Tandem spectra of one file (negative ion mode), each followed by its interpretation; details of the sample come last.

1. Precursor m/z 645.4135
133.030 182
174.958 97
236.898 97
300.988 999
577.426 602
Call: Tentative composition C39H58NaO6-. Another ion of the same compound would help confirm this. Some main peaks are unassigned, so the spectrum may be mixed. The spectrum may be mixed. RT 11.4 min. CE 40.

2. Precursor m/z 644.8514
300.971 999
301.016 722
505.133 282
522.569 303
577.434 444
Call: Likely inorganic or metal-containing ion. This scan alone may not settle the call. The spectrum may be mixed. RT 11.4 min. CE 40.

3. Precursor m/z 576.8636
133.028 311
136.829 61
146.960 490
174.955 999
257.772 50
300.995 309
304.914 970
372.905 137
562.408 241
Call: Likely inorganic or metal-containing ion. The spectrum may be mixed. RT 11.4 min. CE 40.

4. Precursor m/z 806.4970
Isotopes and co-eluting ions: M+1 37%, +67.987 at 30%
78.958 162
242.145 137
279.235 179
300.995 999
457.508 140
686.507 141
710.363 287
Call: Tentative composition C44H73NO10P-. This scan alone may not settle the call. RT 11.4 min. CE 40.

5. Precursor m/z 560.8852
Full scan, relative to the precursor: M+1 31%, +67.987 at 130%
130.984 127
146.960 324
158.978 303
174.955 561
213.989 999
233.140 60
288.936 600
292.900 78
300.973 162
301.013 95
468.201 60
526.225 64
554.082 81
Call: Likely inorganic or metal-containing ion. RT 11.4 min. CE 40.

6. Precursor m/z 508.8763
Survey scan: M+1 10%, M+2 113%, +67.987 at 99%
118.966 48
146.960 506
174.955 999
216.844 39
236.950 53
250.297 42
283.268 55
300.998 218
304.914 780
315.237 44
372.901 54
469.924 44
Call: Likely inorganic or metal-containing ion. RT 11.4 min. CE 40.

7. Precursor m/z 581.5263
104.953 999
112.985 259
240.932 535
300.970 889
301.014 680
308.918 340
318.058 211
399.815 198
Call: Likely inorganic or metal-containing ion. The spectrum may be mixed. RT 11.3 min. CE 40.

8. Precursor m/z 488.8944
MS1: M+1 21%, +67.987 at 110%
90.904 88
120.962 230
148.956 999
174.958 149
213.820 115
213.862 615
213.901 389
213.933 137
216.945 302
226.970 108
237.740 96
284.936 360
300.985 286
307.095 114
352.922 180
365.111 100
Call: Likely inorganic or metal-containing ion. RT 11.4 min. CE 40.

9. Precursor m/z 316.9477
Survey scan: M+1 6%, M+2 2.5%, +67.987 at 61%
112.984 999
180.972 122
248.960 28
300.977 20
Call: Reads as salt cluster ion (C5HO6F6Na2-). RT 11.4 min. CE 40.

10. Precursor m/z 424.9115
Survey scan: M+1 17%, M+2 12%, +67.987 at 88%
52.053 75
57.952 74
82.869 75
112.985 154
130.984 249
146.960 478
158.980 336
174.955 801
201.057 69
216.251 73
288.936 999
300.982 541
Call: Likely inorganic or metal-containing ion. RT 11.4 min. CE 40.

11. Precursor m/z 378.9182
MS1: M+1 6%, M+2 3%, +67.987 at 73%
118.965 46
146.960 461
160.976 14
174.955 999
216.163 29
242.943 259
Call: Likely inorganic or metal-containing ion. RT 11.3 min. CE 40.

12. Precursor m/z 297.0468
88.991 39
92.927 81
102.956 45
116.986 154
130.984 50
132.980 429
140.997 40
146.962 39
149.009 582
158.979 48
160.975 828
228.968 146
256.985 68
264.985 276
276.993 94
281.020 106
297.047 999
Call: Likely inorganic or metal-containing ion. This scan alone may not settle the call. The spectrum may be mixed. RT 11.3 min. CE 40.

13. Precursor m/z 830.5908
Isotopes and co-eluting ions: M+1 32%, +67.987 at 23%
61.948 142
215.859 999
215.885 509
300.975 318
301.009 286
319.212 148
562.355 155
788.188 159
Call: Tentative composition C45H85NO10P-. Some main peaks are unassigned, so the spectrum may be mixed. RT 11.3 min. CE 40.

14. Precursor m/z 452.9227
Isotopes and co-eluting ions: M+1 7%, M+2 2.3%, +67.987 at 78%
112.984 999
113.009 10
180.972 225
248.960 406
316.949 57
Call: Likely inorganic or metal-containing ion. RT 11.4 min. CE 40.

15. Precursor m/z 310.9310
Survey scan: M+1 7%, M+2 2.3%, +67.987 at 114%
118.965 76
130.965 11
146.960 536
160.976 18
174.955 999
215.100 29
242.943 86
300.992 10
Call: Likely inorganic or metal-containing ion. RT 11.4 min. CE 40.

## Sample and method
Organism or sample type: Triticum aestivum
Mass spectrometer: Thermo Q Exactive HF-X Orbitrap
Sample metadata: method: negative polarity, C18; extract: 80% methanol; strain: Zhoumai 22; material: grain; sample source: wheat grains; chromatography: Reversed phase; Thermo Hypersil GOLD C18 (100 x 2.1mm, 1.9um)
Study: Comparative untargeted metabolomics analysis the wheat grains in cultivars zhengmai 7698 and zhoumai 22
